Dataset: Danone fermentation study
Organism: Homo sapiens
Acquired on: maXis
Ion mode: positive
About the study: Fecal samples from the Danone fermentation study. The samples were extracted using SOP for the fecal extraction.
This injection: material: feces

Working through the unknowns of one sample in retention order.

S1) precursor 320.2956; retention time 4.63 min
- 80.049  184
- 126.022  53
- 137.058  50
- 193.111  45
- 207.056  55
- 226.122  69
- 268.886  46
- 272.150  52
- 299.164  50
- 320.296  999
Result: Fragments with one fitting formula: 80.049 C5H6N+.

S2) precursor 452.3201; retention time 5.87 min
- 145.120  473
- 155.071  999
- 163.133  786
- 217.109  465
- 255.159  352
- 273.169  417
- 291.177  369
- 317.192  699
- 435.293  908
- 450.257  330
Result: Mass differences fit NH3 to 435.293. Fragments with one fitting formula: 163.133 C8H19O3+.

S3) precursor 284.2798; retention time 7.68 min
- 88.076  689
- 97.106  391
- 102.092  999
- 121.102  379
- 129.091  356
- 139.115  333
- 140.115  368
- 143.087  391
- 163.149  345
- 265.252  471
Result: No confident match or formula.

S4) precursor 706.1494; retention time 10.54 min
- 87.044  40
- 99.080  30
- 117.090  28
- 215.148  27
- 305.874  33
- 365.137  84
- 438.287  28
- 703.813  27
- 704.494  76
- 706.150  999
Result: Fragments with one fitting formula: 87.044 C4H7O2+.
